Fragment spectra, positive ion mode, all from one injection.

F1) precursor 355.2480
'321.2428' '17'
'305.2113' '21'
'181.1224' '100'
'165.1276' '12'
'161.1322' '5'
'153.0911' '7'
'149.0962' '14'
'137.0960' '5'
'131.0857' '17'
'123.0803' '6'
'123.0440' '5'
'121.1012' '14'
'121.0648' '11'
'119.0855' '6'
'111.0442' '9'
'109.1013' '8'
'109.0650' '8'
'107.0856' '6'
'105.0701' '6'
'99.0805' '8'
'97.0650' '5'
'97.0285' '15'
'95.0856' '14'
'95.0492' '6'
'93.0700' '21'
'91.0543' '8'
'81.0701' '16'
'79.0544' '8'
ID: Likely formula C20H34O5 ([M+H]+, ion C20H35O5+). RT 322 s.
Fragment ions: 79.0544 C6H7+ | 81.0701 C6H9+ | 91.0543 C7H7+ | 93.0700 C7H9+ | 95.0492 C6H7O+ | 95.0856 C7H11+ | 97.0285 C5H5O2+ | 97.0650 C6H9O+ | 99.0805 C6H11O+ | 105.0701 C8H9+ | 107.0856 C8H11+ | 109.0650 C7H9O+ | 109.1013 C8H13+ | 111.0442 C6H7O2+ | 119.0855 C9H11+ | 121.0648 C8H9O+ | 121.1012 C9H13+ | 123.0440 C7H7O2+ | 123.0803 C8H11O+ | 131.0857 C10H11+ | 137.0960 C9H13O+ | 149.0962 C10H13O+ | 153.0911 C9H13O2+ | 161.1322 C12H17+ | 165.1276 C11H17O+ | 181.1224 C11H17O2+ | 305.2113 C19H29O3+ loss of CH6O2

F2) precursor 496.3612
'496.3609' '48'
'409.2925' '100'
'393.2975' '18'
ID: Ion formula probably C26H51NNaO6+. This scan alone may not settle the call. RT 320 s.
Fragment ions: 393.2975 C22H42NaO4+ | 409.2925 C22H42NaO5+ loss of C4H9NO | 496.3609 C26H51NNaO6+ precursor

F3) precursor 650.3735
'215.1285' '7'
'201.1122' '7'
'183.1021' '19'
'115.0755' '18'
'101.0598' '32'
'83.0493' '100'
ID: Likely formula C31H52O13 ([M+NH4]+, ion C31H56NO13+). RT 331 s.
Chance of each structure for C31H52O13 [M+NH4]+: COC(=O)C(OC(=O)C(OC(=O)C(OC(=O)C(OC(=O)C(OC(=O)C(O)C(C)C)C(C)C)C(C)C)C(C)C)C(C)C)C(C)C (10%) | not listed (90%)
Fragment ions: 83.0493 C5H7O+ | 101.0598 C5H9O2+ | 115.0755 C6H11O2+ | 183.1021 C10H15O3+ | 201.1122 C10H17O4+ | 215.1285 C11H19O4+

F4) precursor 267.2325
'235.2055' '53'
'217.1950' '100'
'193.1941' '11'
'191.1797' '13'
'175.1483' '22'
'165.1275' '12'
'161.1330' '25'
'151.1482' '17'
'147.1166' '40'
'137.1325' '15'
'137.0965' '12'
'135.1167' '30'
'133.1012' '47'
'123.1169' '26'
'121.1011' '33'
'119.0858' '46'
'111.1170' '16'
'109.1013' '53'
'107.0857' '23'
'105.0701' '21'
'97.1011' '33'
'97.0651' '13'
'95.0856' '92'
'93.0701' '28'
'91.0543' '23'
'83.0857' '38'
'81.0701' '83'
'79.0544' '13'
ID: The ion is C17H31O2+. RT 337 s.
Fragment ions: 79.0544 C6H7+ | 81.0701 C6H9+ | 83.0857 C6H11+ | 91.0543 C7H7+ | 93.0701 C7H9+ | 95.0856 C7H11+ | 97.0651 C6H9O+ | 97.1011 C7H13+ | 105.0701 C8H9+ | 107.0857 C8H11+ | 109.1013 C8H13+ | 111.1170 C8H15+ | 119.0858 C9H11+ | 121.1011 C9H13+ | 123.1169 C9H15+ | 133.1012 C10H13+ | 135.1167 C10H15+ | 137.0965 C9H13O+ | 137.1325 C10H17+ | 151.1482 C11H19+ | 165.1275 C11H17O+ | 191.1797 C14H23+ loss of C3H8O2 | 193.1941 C14H25+ loss of C3H6O2 | 217.1950 C16H25+ loss of CH6O2 | 235.2055 C16H27O+ loss of CH4O

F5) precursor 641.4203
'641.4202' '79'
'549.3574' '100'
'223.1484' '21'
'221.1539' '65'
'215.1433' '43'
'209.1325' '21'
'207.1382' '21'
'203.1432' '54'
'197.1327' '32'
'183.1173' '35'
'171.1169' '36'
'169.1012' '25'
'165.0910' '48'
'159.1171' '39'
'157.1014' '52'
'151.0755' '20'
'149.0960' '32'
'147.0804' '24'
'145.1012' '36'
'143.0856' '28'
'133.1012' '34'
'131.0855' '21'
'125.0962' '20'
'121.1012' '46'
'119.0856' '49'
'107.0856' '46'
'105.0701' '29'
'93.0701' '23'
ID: The ion is C42H57O5+. Likely class: Prenol lipids. RT 311 s.
Chance of each structure for C42H58O6 [M+H-H2O]+: Fucoxanthin, CC(=O)OC1CC(C)(C)C(=C=CC(C)=CC=CC(C)=CC=CC=C(C)C=CC=C(C)C(=O)CC23OC2(C)CC(O)CC3(C)C)C(C)(O)C1 (23%) | not listed (77%)
Fragment ions: 93.0701 C7H9+ | 105.0701 C8H9+ | 107.0856 C8H11+ | 119.0856 C9H11+ | 121.1012 C9H13+ | 125.0962 C8H13O+ | 131.0855 C10H11+ | 133.1012 C10H13+ | 143.0856 C11H11+ | 145.1012 C11H13+ | 147.0804 C10H11O+ | 149.0960 C10H13O+ | 151.0755 C9H11O2+ | 157.1014 C12H13+ | 159.1171 C12H15+ | 165.0910 C10H13O2+ | 169.1012 C13H13+ | 171.1169 C13H15+ | 183.1173 C14H15+ | 197.1327 C15H17+ | 203.1432 C14H19O+ | 207.1382 C13H19O2+ | 209.1325 C16H17+ | 215.1433 C15H19O+ | 221.1539 C14H21O2+ | 223.1484 C17H19+ | 549.3574 C35H49O5+ loss of C7H8 | 641.4202 C42H57O5+ precursor

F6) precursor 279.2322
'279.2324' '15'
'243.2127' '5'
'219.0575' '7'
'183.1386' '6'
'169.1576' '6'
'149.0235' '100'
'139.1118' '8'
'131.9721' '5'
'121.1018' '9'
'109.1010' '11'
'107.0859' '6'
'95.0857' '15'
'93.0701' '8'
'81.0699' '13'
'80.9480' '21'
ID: The ion is C18H31O2+. Possibly formed in the source. Some main peaks are unassigned, so the spectrum may be mixed. RT 334 s.

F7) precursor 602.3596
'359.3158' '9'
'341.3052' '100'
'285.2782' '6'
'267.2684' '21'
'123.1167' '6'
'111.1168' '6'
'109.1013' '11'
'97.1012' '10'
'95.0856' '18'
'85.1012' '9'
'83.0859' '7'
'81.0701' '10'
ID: A weak lead: SQMG 18:0, C27H52O11S, [M+NH4]+. RT 326 s.
Fragment ions: 81.0701 C6H9+ | 83.0859 C6H11+ | 85.1012 C6H13+ | 95.0856 C7H11+ | 97.1012 C7H13+ | 109.1013 C8H13+ | 111.1168 C8H15+ | 123.1167 C9H15+ | 267.2684 C18H35O+ | 285.2782 C18H37O2+ | 341.3052 C21H41O3+ | 359.3158 C21H43O4+

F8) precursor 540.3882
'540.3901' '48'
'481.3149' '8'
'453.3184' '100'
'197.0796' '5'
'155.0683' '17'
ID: Ion formula probably C28H55NNaO7+. Another ion of the same compound would help confirm this. RT 310 s.
Fragment ions: 155.0683 C6H12NaO3+ | 197.0796 C8H14NaO4+ | 453.3184 C24H46NaO6+ loss of C4H9NO | 481.3149 C25H46NaO7+ loss of C3H9N | 540.3901 C28H55NNaO7+ precursor

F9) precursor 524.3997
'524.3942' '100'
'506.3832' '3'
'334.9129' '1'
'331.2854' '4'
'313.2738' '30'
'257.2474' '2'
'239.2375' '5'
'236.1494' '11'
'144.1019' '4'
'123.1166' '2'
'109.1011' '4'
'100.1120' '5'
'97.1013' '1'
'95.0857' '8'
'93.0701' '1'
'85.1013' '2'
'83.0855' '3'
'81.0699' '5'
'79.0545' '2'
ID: Low-mass fragments fit 123.1166 C9H15+, 109.1011 C8H13+, 100.1120 C6H14N+, 95.0857 C7H11+, 85.1013 C6H13+, 83.0855 C6H11+, 81.0699 C6H9+, 79.0545 C6H7+. Candidate ion formulas, none certain: C27H58NO6S+ (score 0.11, explains 92%). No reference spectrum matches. RT 316 s.

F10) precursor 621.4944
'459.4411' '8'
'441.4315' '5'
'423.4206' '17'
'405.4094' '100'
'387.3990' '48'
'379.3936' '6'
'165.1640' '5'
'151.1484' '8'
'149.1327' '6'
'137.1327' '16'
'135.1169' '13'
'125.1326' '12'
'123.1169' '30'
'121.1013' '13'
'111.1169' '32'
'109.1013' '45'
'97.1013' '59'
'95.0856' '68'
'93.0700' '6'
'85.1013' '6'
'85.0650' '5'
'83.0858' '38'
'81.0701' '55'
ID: The ion is C34H69O9+. RT 343 s.
Fragment ions: 81.0701 C6H9+ | 83.0858 C6H11+ | 85.0650 C5H9O+ | 85.1013 C6H13+ | 93.0700 C7H9+ | 95.0856 C7H11+ | 97.1013 C7H13+ | 109.1013 C8H13+ | 111.1169 C8H15+ | 121.1013 C9H13+ | 123.1169 C9H15+ | 125.1326 C9H17+ | 135.1169 C10H15+ | 137.1327 C10H17+ | 149.1327 C11H17+ | 151.1484 C11H19+ | 165.1640 C12H21+ | 379.3936 C26H51O+ | 423.4206 C28H55O2+ | 441.4315 C28H57O3+ | 459.4411 C28H59O4+

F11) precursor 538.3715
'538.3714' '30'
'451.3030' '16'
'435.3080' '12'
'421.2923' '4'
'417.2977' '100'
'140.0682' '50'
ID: Ion formula probably C28H53NNaO7+. This scan alone may not settle the call. RT 321 s.
Fragment ions: 140.0682 C5H11NNaO2+ | 417.2977 C24H42NaO4+ | 421.2923 C23H42NaO5+ | 435.3080 C24H44NaO5+ | 451.3030 C24H44NaO6+ loss of C4H9NO | 538.3714 C28H53NNaO7+ precursor

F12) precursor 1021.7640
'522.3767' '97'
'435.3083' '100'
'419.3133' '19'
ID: Ion formula probably C56H106N2NaO12+. RT 326 s.

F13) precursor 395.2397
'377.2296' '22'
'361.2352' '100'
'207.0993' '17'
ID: Precursor loses H2O to 377.2296. Candidate ion formulas, none certain: C20H36NaO6+ (score 0.16, explains 90%). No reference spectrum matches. RT 323 s.

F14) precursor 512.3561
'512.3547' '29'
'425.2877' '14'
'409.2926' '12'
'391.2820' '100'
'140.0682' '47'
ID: Ion formula probably C26H51NNaO7+. Another ion of the same compound would help confirm this. RT 313 s.
Fragment ions: 140.0682 C5H11NNaO2+ | 391.2820 C22H40NaO4+ | 409.2926 C22H42NaO5+ | 512.3547 C26H51NNaO7+ precursor

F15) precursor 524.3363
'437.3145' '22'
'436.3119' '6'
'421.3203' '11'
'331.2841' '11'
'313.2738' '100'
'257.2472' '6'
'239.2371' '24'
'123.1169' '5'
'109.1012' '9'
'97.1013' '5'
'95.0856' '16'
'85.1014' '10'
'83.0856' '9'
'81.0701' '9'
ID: Candidate ion formulas, none certain: C32H46NO5+ (score 0.55, explains 93%); C25H51NO8P+ (score 0.29, explains 93%). If C32H46NO5+: fragment formulas: 331.2841 C19H39O4+, 313.2738 C19H37O3+, 257.2472 C16H33O2+, 239.2371 C16H31O+, 123.1169 C9H15+, 109.1012 C8H13+, 97.1013 C7H13+, 95.0856 C7H11+, 85.1014 C6H13+, 83.0856 C6H11+, 81.0701 C6H9+. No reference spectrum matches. RT 324 s.

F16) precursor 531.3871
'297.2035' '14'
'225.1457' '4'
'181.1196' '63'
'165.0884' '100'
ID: Likely formula C27H56O8 ([M+Na]+, ion C27H56NaO8+). Another ion of the same compound would help confirm this. RT 343 s.
Fragment ions: 181.1196 C9H18NaO2+ | 225.1457 C11H22NaO3+ | 297.2035 C15H30NaO4+

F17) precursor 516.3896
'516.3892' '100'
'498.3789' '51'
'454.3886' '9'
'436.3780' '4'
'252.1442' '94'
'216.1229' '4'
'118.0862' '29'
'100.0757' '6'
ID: [M+H]+ of C28H53NO7; a weak lead is LDGCC 18:1, CCCCCCCCC=CCCCCCCCC(=O)OCC(O)COC(OCC[N+](C)(C)C)C(=O)[O-] or something close to it. RT 321 s.
Chance of each structure for C28H53NO7 [M+H]+: LDGCC 18:1, CCCCCCCCC=CCCCCCCCC(=O)OCC(O)COC(OCC[N+](C)(C)C)C(=O)[O-] (28%) | not listed (72%)
Fragment ions: 100.0757 C5H10NO+ | 118.0862 C5H12NO2+ | 216.1229 C10H18NO4+ | 252.1442 C10H22NO6+ | 436.3780 C27H50NO3+ loss of CH4O4 | 454.3886 C27H52NO4+ loss of CH2O3 | 498.3789 C28H52NO6+ loss of H2O | 516.3892 C28H54NO7+ precursor

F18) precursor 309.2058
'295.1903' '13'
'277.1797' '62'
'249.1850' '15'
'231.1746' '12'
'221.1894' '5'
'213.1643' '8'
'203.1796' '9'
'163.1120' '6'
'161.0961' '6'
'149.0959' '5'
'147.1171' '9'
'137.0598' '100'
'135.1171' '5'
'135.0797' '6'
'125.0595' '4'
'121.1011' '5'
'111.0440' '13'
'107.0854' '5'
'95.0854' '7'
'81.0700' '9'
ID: Likely formula C18H28O4 ([M+H]+, ion C18H29O4+). RT 332 s.
Fragment ions: 81.0700 C6H9+ | 95.0854 C7H11+ | 107.0854 C8H11+ | 111.0440 C6H7O2+ | 121.1011 C9H13+ | 125.0595 C7H9O2+ | 135.0797 C9H11O+ | 135.1171 C10H15+ | 137.0598 C8H9O2+ | 147.1171 C11H15+ | 149.0959 C10H13O+ | 161.0961 C11H13O+ | 163.1120 C11H15O+ | 203.1796 C15H23+ | 213.1643 C16H21+ loss of C2H8O4 | 221.1894 C15H25O+ loss of C3H4O3 | 231.1746 C16H23O+ loss of C2H6O3 | 249.1850 C16H25O2+ loss of C2H4O2 | 277.1797 C17H25O3+ loss of CH4O | 295.1903 C17H27O4+ loss of CH2

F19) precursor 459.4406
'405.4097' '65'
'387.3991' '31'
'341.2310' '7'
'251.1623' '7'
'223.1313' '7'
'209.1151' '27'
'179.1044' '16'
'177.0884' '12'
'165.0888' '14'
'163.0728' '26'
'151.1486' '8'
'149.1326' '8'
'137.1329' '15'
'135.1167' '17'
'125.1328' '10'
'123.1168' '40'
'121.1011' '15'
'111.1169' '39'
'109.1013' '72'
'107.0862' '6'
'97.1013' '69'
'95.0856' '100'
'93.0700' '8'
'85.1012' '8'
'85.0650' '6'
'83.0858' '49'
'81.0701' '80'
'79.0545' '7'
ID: [M+H]+ of C28H58O4; a weak lead is octacosane-1,3,25,27-tetrol, CC(O)CC(O)CCCCCCCCCCCCCCCCCCCCCC(O)CCO or something close to it. RT 339 s.
Chance of each structure for C28H58O4 [M+H]+: octacosane-1,3,25,27-tetrol, CC(O)CC(O)CCCCCCCCCCCCCCCCCCCCCC(O)CCO (26%) | OCCCC(O)CCCCCCCCCCCCCCCCCCCCCC(O)CCO (in silico) (3%) | not listed (71%)
Fragment ions: 79.0545 C6H7+ | 81.0701 C6H9+ | 83.0858 C6H11+ | 85.0650 C5H9O+ | 85.1012 C6H13+ | 93.0700 C7H9+ | 95.0856 C7H11+ | 97.1013 C7H13+ | 107.0862 C8H11+ | 109.1013 C8H13+ | 111.1169 C8H15+ | 121.1011 C9H13+ | 123.1168 C9H15+ | 125.1328 C9H17+ | 135.1167 C10H15+ | 137.1329 C10H17+ | 149.1326 C11H17+ | 151.1486 C11H19+ | 387.3991 C28H51+ loss of H8O4 | 405.4097 C28H53O+ loss of 3 H2O

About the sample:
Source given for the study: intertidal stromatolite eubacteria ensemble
Mass spectrometer: Q Exactive
Preparation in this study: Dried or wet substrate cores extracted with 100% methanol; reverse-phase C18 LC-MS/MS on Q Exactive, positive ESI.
Core depth: top
Material: stromatolite substrate core
Extract: methanol (100%)
Method: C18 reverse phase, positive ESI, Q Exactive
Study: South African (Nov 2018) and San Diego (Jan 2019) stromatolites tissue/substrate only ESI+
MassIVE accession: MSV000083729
